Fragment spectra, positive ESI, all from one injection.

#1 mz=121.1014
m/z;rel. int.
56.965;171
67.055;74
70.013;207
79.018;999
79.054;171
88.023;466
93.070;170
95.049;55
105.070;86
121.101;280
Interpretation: Composition C9H13+; not identified further. This scan alone may not settle the call. Much of the strong signal is not assigned to this ion. Retention time: 2.6 min.

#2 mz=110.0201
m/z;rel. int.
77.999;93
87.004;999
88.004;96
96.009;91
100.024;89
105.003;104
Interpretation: Probably not a sample metabolite as such: magnesium adduct ion, MgC2H4N3O+. Confidence 0.91. Retention time: 2.7 min.

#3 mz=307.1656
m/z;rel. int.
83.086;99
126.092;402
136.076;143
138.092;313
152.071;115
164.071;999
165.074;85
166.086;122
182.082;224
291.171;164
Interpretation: Ion formula probably C16H23N2O4+. Confidence 0.51. Retention time: 2.9 min.
Peaks: 182.082 C9H12NO3+; 166.086 C9H12NO2+; 164.071 C9H10NO2+; 152.071 C8H10NO2+; 138.092 C8H12NO+; 136.076 C8H10NO+; 126.092 C7H12NO+; 83.086 C6H11+

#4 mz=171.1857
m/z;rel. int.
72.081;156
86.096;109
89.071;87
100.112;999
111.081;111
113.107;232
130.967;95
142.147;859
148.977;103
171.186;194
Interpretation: Ion C10H23N2+, likely [M+H]+ of C10H22N2; structure open. Confidence 0.87. Retention time: 2.8 min.
Structure candidates for C10H22N2 [M+H]+, most likely first: 0.15 N,N,N',N'-tetraethylethene-1,2-diamine, CCN(C=CN(CC)CC)CC; 0.85 not listed
Peaks: 171.186 precursor; 113.107 C6H13N2+ loss of C4H10; 100.112 C6H14N+ loss of C4H9N; 86.096 C5H12N+ loss of C5H11N; 72.081 C4H10N+ loss of C6H13N

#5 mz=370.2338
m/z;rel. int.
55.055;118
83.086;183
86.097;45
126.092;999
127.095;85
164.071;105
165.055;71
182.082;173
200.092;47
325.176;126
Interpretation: Ion formula probably C18H32N3O5+. This ion alone may not settle the call. Confidence 0.61. Retention time: 2.7 min.
Peaks: 325.176 C16H25N2O5+ loss of C2H7N; 200.092 C9H14NO4+; 182.082 C9H12NO3+; 165.055 C9H9O3+; 164.071 C9H10NO2+; 126.092 C7H12NO+; 86.097 C5H12N+; 83.086 C6H11+; 55.055 C4H7+

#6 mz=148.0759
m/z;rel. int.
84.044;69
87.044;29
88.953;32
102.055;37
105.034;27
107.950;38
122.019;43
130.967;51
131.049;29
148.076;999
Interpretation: Ion C9H10NO+, likely [M+H]+ of C9H9NO; structure open. Retention time: 2.7 min.

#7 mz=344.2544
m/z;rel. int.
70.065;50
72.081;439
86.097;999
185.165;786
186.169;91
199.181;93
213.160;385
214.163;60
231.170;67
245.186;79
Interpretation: Tentatively Val-Leu-Ile, CCC(C)C(NC(=O)C(CC(C)C)NC(=O)C(N)C(C)C)C(=O)O or a related isomer (C17H33N3O4, [M+H]+). Likely class: Polypeptides. Confidence 0.52. Retention time: 2.7 min.
Structure candidates for C17H33N3O4 [M+H]+, most likely first: 0.06 Val-Ile-Ile, CCC(C)C(NC(=O)C(NC(=O)C(N)C(C)C)C(C)CC)C(=O)O; 0.04 Val-Ile-Leu, CCC(C)C(NC(=O)C(N)C(C)C)C(=O)NC(CC(C)C)C(=O)O; 0.03 Val-Leu-Ile, CCC(C)C(NC(=O)C(CC(C)C)NC(=O)C(N)C(C)C)C(=O)O; 0.87 not listed
Peaks: 245.186 C12H25N2O3+ loss of C5H9NO; 231.170 C11H23N2O3+; 213.160 C11H21N2O2+; 199.181 C11H23N2O+; 185.165 C10H21N2O+; 86.097 C5H12N+; 72.081 C4H10N+; 70.065 C4H8N+

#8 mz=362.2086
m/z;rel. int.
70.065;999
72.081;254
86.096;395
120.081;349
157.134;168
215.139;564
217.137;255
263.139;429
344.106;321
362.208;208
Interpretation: Ion C19H28N3O4+, likely [M+H]+ of C19H27N3O4; structure open. Confidence 0.78. Retention time: 2.6 min.
Structure candidates for C19H27N3O4 [M+H]+, most likely first: 0.09 Pro-Phe-Val, CC(C)C(NC(=O)C(Cc1ccccc1)NC(=O)C1CCCN1)C(=O)O; 0.03 Phe-Pro-Val, CC(C)C(NC(=O)C1CCCN1C(=O)C(N)Cc1ccccc1)C(=O)O; 0.88 not listed
Peaks: 362.208 precursor; 263.139 C14H19N2O3+ loss of C5H9NO; 215.139 C10H19N2O3+; 157.134 C8H17N2O+; 120.081 C8H10N+; 86.096 C5H12N+; 72.081 C4H10N+; 70.065 C4H8N+

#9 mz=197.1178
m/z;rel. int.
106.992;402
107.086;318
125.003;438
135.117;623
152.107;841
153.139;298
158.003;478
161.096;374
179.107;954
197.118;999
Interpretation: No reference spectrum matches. No confident formula. Mass differences fit H2O to 179.107, 2 H2O to 161.096. By mass alone: 152.107 C9H14NO+, 135.117 C10H15+, 107.086 C8H11+. Retention time: 2.9 min.

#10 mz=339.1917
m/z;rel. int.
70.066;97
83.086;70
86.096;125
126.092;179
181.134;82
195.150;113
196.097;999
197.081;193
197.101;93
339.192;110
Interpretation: Ion formula probably C17H27N2O5+. This ion alone may not settle the call. Confidence 0.67. Retention time: 2.6 min.
Peaks: 339.192 precursor; 197.081 C10H13O4+; 196.097 C10H14NO3+; 195.150 C11H19N2O+; 181.134 C10H17N2O+; 126.092 C7H12NO+; 86.096 C5H12N+; 83.086 C6H11+; 70.066 C4H8N+

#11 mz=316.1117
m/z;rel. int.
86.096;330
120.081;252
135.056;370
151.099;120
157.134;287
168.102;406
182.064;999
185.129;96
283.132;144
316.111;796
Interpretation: [M+H]+ of C16H17N3O2S, probably 5-O-Desmethyl Omeprazole Sulfide, COc1c(C)cnc(CSc2nc3ccc(O)cc3[nH]2)c1C. Likely class: Benzimidazoles. Confidence 0.77. Retention time: 2.6 min.
Structure candidates for C16H17N3O2S [M+H]+, most likely first: 0.77 5-O-Desmethyl Omeprazole Sulfide, COc1c(C)cnc(CSc2nc3ccc(O)cc3[nH]2)c1C; 0.23 not listed
Peaks: 316.111 precursor; 283.132 C16H17N3O2+•; 182.064 C9H12NOS+ (*SCc1ncc(C)c(OC)c1C); 168.102 C9H14NO2+; 151.099 C9H13NO+•; 135.056 C7H7N2O+ (*c1nc2ccc(O)cc2[nH]1); 120.081 C8H10N+; 86.096 C5H12N+

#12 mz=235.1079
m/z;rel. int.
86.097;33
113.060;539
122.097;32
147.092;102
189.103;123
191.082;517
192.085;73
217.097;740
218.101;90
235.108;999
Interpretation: Tentatively 4-(2-hydroxyethyl)-6,7-dimethyl-1H-quinoxaline-2,3-dione, Cc1cc2[nH]c(=O)c(=O)n(CCO)c2cc1C (C12H14N2O3, [M+H]+). Confidence 0.53. Retention time: 2.8 min.
Structure candidates for C12H14N2O3 [M+H]+, most likely first: 0.53 4-(2-hydroxyethyl)-6,7-dimethyl-1H-quinoxaline-2,3-dione, Cc1cc2[nH]c(=O)c(=O)n(CCO)c2cc1C; 0.47 not listed
Peaks: 235.108 precursor; 217.097 C12H13N2O2+ loss of H2O; 191.082 C10H11N2O2+ loss of C2H4O; 189.103 C11H13N2O+ loss of CH2O2; 147.092 C9H11N2+ loss of C3H4O3; 122.097 C8H12N+; 113.060 C6H9O2+

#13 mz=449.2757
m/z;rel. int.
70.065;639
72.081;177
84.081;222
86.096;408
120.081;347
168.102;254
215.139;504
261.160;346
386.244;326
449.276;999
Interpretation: Ion formula probably C23H37N4O5+. This scan alone may not settle the call. Confidence 0.69. Retention time: 2.7 min.
Peaks: 449.276 precursor; 386.244 C22H32N3O3+ loss of CH5NO2; 261.160 C15H21N2O2+; 215.139 C10H19N2O3+; 168.102 C9H14NO2+; 120.081 C8H10N+; 86.096 C5H12N+; 84.081 C5H10N+; 72.081 C4H10N+; 70.065 C4H8N+

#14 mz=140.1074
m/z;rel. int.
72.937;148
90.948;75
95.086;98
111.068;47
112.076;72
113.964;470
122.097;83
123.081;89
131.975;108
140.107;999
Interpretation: Ion formula probably C8H14NO+. Retention time: 2.8 min.

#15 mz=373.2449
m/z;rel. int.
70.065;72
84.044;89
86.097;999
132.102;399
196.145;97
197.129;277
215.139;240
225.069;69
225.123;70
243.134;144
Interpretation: Tentatively Gln-Leu-Ile, CCC(C)C(NC(=O)C(CC(C)C)NC(=O)C(N)CCC(N)=O)C(=O)O or a related isomer (C17H32N4O5, [M+H]+). Likely class: Carboxylic acids and derivatives. Confidence 0.51. Retention time: 2.6 min.
Peaks: 243.134 C11H19N2O4+; 225.123 C11H17N2O3+; 215.139 C10H19N2O3+; 197.129 C10H17N2O2+; 196.145 C10H18N3O+; 132.102 C6H14NO2+; 86.097 C5H12N+; 84.044 C4H6NO+; 70.065 C4H8N+

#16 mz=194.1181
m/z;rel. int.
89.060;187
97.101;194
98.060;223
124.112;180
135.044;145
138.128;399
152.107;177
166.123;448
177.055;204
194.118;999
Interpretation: Ion formula probably C11H16NO2+. This scan alone may not settle the call. Confidence 0.76. Retention time: 2.9 min.
Peaks: 194.118 precursor; 166.123 C10H16NO+ loss of CO; 152.107 C9H14NO+ loss of C2H2O; 138.128 C9H16N+ loss of C2O2; 135.044 C8H7O2+ loss of C3H9N; 124.112 C8H14N+ loss of C3H2O2; 98.060 C5H8NO+ loss of C6H8O; 97.101 C7H13+ loss of C4H3NO2

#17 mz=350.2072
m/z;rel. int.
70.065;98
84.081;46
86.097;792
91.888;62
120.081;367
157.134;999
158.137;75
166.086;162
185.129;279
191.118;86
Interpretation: [M+H]+ of C18H27N3O4; probably Ile-Ala-Phe, CCC(C)C(N)C(=O)NC(C)C(=O)NC(Cc1ccccc1)C(=O)O or a near isomer. Likely class: Polypeptides. Confidence 0.71. Retention time: 2.7 min.
Structure candidates for C18H27N3O4 [M+H]+, most likely first: 0.71 Ile-Ala-Phe, CCC(C)C(N)C(=O)NC(C)C(=O)NC(Cc1ccccc1)C(=O)O; 0.06 Leu-Ala-Phe, CC(C)CC(N)C(=O)NC(C)C(=O)NC(Cc1ccccc1)C(=O)O; 0.23 not listed
Peaks: 191.118 C11H15N2O+; 185.129 C9H17N2O2+; 166.086 C9H12NO2+; 157.134 C8H17N2O+; 120.081 C8H10N+; 86.097 C5H12N+; 84.081 C5H10N+; 70.065 C4H8N+

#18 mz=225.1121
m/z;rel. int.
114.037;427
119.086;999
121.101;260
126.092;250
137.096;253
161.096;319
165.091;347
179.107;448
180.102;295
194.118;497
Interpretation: Ion C12H17O4+, likely [M+H]+ of C12H16O4; structure open. Confidence 0.86. Retention time: 2.7 min.
Peaks: 179.107 C11H15O2+ loss of CH2O2; 165.091 C10H13O2+ loss of C2H4O2; 161.096 C11H13O+ loss of CH2O2 + H2O; 137.096 C9H13O+ loss of C3H4O3; 121.101 C9H13+; 119.086 C9H11+

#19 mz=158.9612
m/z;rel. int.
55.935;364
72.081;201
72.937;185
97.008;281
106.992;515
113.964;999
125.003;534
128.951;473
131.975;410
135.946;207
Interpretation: Likely inorganic or metal-containing ion. Confidence 0.80. Retention time: 2.6 min.

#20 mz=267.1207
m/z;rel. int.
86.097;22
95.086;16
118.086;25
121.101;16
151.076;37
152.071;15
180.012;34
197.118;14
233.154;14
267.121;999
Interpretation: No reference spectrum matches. No confident formula. By mass alone: 121.101 C9H13+, 118.086 C5H12NO2+, 95.086 C7H11+, 86.097 C5H12N+. Often a marker: 86.097 (leucine or isoleucine immonium); isomers are possible. Retention time: 2.6 min.

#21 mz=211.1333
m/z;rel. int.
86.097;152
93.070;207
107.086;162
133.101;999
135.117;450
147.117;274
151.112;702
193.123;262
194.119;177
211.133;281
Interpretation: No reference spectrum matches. No confident formula. Mass differences fit H2O to 193.123, C2H4O2 to 151.112, CH2O2 + H2O to 147.117. By mass alone: 151.112 C10H15O+, 147.117 C11H15+, 135.117 C10H15+, 133.101 C10H13+, 107.086 C8H11+, 93.070 C7H9+, 86.097 C5H12N+. Often a marker: 86.097 (leucine or isoleucine immonium); isomers are possible. Retention time: 2.6 min.

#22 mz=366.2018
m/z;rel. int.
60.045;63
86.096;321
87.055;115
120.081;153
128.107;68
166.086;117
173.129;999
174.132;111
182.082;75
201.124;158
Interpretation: Tentatively Ser-Leu-Phe, CC(C)CC(NC(=O)C(N)CO)C(=O)NC(Cc1ccccc1)C(=O)O or a related isomer (C18H27N3O5, [M+H]+). Likely class: Polypeptides. Confidence 0.53. Retention time: 2.7 min.
Structure candidates for C18H27N3O5 [M+H]+, most likely first: 0.26 Ser-Leu-Phe, CC(C)CC(NC(=O)C(N)CO)C(=O)NC(Cc1ccccc1)C(=O)O; 0.07 Ser-Ile-Phe, CCC(C)C(NC(=O)C(N)CO)C(=O)NC(Cc1ccccc1)C(=O)O; 0.67 not listed
Peaks: 201.124 C9H17N2O3+; 182.082 C9H12NO3+; 173.129 C8H17N2O2+; 166.086 C9H12NO2+; 128.107 C7H14NO+; 120.081 C8H10N+; 87.055 C3H7N2O+; 86.096 C5H12N+; 60.045 C2H6NO+

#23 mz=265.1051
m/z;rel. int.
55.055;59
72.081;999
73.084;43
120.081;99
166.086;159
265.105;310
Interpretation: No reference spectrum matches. No confident formula. By mass alone: 120.081 C8H10N+, 72.081 C4H10N+, 55.055 C4H7+. Retention time: 2.6 min.

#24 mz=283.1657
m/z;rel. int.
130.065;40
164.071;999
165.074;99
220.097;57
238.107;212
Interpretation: Ion formula probably C14H23N2O4+. Confidence 0.84. Retention time: 2.8 min.
Peaks: 238.107 C12H16NO4+ loss of C2H7N; 220.097 C12H14NO3+ loss of C2H9NO; 164.071 C9H10NO2+; 130.065 C9H8N+

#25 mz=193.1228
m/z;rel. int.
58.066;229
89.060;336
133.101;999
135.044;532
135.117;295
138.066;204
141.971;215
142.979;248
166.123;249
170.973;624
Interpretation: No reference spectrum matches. No confident formula. Mass differences fit C2H4O2 to 133.101. By mass alone: 138.066 C6H8N3O+, 135.117 C10H15+, 133.101 C10H13+, 89.060 C4H9O2+, 58.066 C3H8N+. Often a marker: 89.060 (polyethylene glycol unit); isomers are possible. Retention time: 2.7 min.

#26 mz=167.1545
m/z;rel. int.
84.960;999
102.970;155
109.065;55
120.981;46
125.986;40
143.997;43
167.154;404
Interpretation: Ion formula probably C10H19N2+. The call may need more than this one scan. Much of the strong signal is not assigned to this ion. Retention time: 2.8 min.

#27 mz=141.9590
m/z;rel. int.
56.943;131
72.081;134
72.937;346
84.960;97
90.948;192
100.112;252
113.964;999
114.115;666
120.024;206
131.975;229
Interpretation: Likely inorganic or metal-containing ion. Confidence 0.80. Retention time: 2.6 min.

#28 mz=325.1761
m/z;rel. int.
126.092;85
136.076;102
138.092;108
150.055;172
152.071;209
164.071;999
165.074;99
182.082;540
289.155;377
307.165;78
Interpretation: Ion C16H25N2O5+, likely [M+H]+ of C16H24N2O5; structure open. This scan alone may not settle the call. Confidence 0.77. Retention time: 2.7 min.
Peaks: 307.165 C16H23N2O4+ loss of H2O; 289.155 C16H21N2O3+ loss of 2 H2O; 182.082 C9H12NO3+; 164.071 C9H10NO2+; 152.071 C8H10NO2+; 150.055 C8H8NO2+; 138.092 C8H12NO+; 136.076 C8H10NO+; 126.092 C7H12NO+

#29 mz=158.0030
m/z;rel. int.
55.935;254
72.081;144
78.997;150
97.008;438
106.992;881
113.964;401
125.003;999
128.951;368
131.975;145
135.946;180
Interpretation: Likely inorganic or metal-containing ion. This scan alone may not settle the call. Confidence 0.78. Retention time: 2.6 min.

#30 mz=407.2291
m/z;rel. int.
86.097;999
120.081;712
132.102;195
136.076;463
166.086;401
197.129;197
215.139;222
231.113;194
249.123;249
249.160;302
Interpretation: Tentatively Gln-Leu-Phe, CC(C)CC(NC(=O)C(N)CCC(N)=O)C(=O)NC(Cc1ccccc1)C(=O)O or a related isomer (C20H30N4O5, [M+H]+). Likely class: Polypeptides. Confidence 0.52. Retention time: 2.8 min.
Peaks: 249.160 C14H21N2O2+; 249.123 C13H17N2O3+; 231.113 C13H15N2O2+; 215.139 C10H19N2O3+; 197.129 C10H17N2O2+; 166.086 C9H12NO2+; 136.076 C8H10NO+; 132.102 C6H14NO2+; 120.081 C8H10N+; 86.097 C5H12N+

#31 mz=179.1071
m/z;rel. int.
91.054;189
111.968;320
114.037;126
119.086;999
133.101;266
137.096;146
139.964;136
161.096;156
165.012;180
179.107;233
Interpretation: Ion C11H15O2+, likely [M+H]+ of C11H14O2; structure open. Confidence 0.87. Retention time: 2.7 min.
Peaks: 179.107 precursor; 161.096 C11H13O+ loss of H2O; 137.096 C9H13O+ loss of C2H2O; 133.101 C10H13+ loss of CH2O2; 119.086 C9H11+ loss of C2H4O2; 91.054 C7H7+ loss of C4H8O2

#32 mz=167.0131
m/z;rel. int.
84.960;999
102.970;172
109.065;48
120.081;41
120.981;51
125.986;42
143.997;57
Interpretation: Likely inorganic or metal-containing ion. Confidence 0.80. Retention time: 2.6 min.

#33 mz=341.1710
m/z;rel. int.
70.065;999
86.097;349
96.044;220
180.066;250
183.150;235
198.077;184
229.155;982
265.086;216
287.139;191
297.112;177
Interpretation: Composition C16H25N2O6+; not identified further. This scan alone may not settle the call. Confidence 0.92. Retention time: 2.6 min.
Peaks: 287.139 C16H19N2O3+ loss of 3 H2O; 229.155 C11H21N2O3+; 198.077 C9H12NO4+; 183.150 C10H19N2O+; 180.066 C9H10NO3+; 96.044 C5H6NO+; 86.097 C5H12N+; 70.065 C4H8N+

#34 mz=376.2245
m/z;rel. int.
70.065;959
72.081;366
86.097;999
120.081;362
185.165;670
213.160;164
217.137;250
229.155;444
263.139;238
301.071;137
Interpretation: Ion C20H30N3O4+, likely [M+H]+ of C20H29N3O4; structure open. Confidence 0.71. Retention time: 2.8 min.
Peaks: 263.139 C14H19N2O3+; 229.155 C11H21N2O3+; 213.160 C11H21N2O2+; 185.165 C10H21N2O+; 120.081 C8H10N+; 86.097 C5H12N+; 72.081 C4H10N+; 70.065 C4H8N+
